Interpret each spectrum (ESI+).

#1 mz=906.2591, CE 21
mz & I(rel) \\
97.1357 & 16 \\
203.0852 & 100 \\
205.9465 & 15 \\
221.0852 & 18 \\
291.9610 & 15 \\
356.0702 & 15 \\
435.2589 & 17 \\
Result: Likely siloxane background ion. A better scan would help confirm this. It comes off at 1507 s.

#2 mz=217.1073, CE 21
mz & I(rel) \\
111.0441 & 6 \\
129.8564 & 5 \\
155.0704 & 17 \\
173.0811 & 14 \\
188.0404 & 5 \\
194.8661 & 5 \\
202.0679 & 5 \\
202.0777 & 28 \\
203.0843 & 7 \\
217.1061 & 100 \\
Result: Best ion formula, uncertain: C10H17O5+. A better scan would help confirm this. It comes off at 1519 s.

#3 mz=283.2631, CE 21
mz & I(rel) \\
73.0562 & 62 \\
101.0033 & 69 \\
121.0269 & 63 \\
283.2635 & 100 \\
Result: Best ion formula, uncertain: C18H35O2+. The spectrum may be mixed. It comes off at 1512 s.

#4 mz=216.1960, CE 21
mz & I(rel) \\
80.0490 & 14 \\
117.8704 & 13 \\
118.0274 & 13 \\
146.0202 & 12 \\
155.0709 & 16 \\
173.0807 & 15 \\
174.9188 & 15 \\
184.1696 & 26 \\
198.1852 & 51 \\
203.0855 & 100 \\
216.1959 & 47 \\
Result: Composition C12H26NO2+; not identified further. A better scan would help confirm this. Some main peaks are unassigned, so the spectrum may be mixed. It comes off at 1525 s.

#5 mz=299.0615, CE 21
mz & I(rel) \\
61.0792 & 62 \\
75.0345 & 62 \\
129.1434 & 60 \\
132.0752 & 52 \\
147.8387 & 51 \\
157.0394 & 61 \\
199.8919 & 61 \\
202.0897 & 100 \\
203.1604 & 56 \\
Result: Best ion formula, uncertain: C20H12OP+. May be an in-source fragment. Some main peaks are unassigned, so the spectrum may be mixed. The spectrum may be mixed. It comes off at 1515 s.

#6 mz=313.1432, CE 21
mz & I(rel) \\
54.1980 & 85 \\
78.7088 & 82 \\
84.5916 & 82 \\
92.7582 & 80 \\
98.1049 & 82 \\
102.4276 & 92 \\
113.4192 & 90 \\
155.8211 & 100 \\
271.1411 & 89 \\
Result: Best ion formula, uncertain: C19H21O4+. A better scan would help confirm this. Some main peaks are unassigned, so the spectrum may be mixed. It comes off at 1515 s.

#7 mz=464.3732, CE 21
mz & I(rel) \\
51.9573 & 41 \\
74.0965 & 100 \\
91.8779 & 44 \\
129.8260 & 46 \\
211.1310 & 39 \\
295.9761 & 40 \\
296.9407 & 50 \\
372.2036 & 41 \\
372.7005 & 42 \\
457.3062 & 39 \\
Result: Best ion formula, uncertain: C28H50NO4+. Some main peaks are unassigned, so the spectrum may be mixed. It comes off at 1514 s.

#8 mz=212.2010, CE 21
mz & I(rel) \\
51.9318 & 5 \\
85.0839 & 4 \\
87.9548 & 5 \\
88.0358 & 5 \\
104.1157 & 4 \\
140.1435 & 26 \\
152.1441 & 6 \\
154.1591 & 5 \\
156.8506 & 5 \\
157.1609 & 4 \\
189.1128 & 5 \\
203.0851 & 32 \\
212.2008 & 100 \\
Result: Best ion formula, uncertain: C13H26NO+. A better scan would help confirm this. It comes off at 1508 s.

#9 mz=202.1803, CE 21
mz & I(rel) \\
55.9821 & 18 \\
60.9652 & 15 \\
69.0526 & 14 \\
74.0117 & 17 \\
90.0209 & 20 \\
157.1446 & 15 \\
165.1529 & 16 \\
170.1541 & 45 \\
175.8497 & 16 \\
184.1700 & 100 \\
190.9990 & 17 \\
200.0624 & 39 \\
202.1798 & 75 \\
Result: Composition C11H24NO2+; not identified further. It comes off at 1517 s.

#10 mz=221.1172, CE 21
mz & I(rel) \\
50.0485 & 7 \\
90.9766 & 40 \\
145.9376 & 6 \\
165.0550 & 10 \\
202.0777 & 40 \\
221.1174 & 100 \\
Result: Best ion formula, uncertain: C13H17O3+. May be an in-source fragment. The spectrum may be mixed. It comes off at 1506 s.

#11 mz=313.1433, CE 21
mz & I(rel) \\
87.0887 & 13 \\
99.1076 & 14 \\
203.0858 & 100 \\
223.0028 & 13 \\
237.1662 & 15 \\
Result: Best ion formula, uncertain: C19H21O4+. It comes off at 1524 s.
Fragment ions: 203.0858 C16H11+

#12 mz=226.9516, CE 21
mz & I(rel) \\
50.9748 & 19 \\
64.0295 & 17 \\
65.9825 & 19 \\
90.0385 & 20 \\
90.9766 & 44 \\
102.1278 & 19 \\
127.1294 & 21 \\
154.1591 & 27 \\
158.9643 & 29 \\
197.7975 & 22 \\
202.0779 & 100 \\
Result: Reads as salt cluster ion (C3HO4F3Na3+). A better scan would help confirm this. It comes off at 1518 s.

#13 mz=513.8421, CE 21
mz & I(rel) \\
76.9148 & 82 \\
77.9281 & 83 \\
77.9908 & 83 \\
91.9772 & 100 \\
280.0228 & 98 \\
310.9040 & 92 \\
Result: Likely inorganic or metal-containing ion. It comes off at 1508 s.

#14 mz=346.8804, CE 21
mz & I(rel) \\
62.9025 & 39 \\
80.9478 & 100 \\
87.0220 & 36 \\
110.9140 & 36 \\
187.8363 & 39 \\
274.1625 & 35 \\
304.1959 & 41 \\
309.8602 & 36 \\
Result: Likely inorganic or metal-containing ion. It comes off at 1513 s.

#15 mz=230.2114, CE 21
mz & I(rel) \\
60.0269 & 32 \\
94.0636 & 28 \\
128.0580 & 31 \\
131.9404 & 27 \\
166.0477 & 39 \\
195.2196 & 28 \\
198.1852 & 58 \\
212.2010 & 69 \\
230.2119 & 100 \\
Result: Best ion formula, uncertain: C13H28NO2+. It comes off at 1514 s.

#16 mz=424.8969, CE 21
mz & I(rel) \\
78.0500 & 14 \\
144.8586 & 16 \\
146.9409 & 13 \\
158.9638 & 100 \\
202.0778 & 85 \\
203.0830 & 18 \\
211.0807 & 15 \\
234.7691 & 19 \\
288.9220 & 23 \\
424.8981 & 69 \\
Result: Likely inorganic or metal-containing ion. A better scan would help confirm this. It comes off at 1519 s.

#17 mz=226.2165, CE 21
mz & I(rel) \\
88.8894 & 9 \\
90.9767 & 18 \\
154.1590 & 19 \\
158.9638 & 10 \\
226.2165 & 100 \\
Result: Composition C14H28NO+; not identified further. A better scan would help confirm this. The spectrum may be mixed. It comes off at 1514 s.

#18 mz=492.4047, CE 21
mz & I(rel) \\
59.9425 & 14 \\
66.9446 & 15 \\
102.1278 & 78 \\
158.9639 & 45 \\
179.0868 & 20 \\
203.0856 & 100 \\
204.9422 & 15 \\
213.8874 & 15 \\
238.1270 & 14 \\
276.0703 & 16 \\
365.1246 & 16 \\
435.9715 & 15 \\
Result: Best ion formula, uncertain: C30H54NO4+. A better scan would help confirm this. It comes off at 1513 s.

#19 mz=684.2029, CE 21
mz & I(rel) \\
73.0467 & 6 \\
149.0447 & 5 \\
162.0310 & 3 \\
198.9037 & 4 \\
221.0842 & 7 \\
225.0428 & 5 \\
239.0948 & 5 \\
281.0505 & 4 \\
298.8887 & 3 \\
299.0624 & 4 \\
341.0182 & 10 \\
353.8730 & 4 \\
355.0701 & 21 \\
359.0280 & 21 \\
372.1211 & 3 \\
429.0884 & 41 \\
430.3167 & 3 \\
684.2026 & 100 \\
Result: Likely siloxane background ion. It comes off at 1513 s.

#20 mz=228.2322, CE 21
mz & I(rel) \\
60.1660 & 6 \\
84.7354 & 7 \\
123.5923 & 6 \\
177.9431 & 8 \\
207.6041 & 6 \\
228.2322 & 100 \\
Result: Best ion formula, uncertain: C14H30NO+. A better scan would help confirm this. It comes off at 1524 s.

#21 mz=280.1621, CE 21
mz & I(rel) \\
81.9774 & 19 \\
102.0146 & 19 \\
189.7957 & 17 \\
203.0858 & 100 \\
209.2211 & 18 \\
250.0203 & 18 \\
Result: Best ion formula, uncertain: C16H23O4+. What was isolated is the M+1 isotope of that ion. It comes off at 1524 s.

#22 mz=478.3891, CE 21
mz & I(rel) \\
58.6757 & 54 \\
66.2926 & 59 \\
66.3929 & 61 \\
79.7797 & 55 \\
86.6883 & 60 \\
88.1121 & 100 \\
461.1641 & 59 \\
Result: Best ion formula, uncertain: C29H52NO4+. Some main peaks are unassigned, so the spectrum may be mixed. It comes off at 1512 s.

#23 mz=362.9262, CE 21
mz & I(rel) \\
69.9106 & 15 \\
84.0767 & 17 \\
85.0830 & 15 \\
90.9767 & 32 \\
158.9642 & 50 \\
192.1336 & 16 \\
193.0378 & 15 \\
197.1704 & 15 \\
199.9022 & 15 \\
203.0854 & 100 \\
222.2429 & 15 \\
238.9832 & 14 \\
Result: Reads as salt cluster ion (C5H5O10Na6+). It comes off at 1525 s.

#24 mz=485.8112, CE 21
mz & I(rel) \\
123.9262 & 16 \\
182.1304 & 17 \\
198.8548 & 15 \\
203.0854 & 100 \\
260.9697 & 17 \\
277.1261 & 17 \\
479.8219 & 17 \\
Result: Likely inorganic or metal-containing ion. A better scan would help confirm this. It comes off at 1509 s.

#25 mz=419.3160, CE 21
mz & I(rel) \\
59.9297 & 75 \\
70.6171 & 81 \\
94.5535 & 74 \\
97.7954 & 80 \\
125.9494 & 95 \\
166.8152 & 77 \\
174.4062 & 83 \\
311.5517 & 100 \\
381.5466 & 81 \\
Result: Best ion formula, uncertain: C26H43O4+. A better scan would help confirm this. Some main peaks are unassigned, so the spectrum may be mixed. The spectrum may be mixed. It comes off at 1508 s.

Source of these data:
Species: Homo sapiens; human cytomegalovirus
Mass spectrometer: Thermo Orbitrap Exploris 240
Sample: material: cultured primary fibroblast cells; treatment: HCMV infection with phosphonoacetic acid; strain: primary human foreskin fibroblasts (HFF); method: positive mode, reversed phase C18; dose: 100 ug/mL; time: 72 hours post infection
Project: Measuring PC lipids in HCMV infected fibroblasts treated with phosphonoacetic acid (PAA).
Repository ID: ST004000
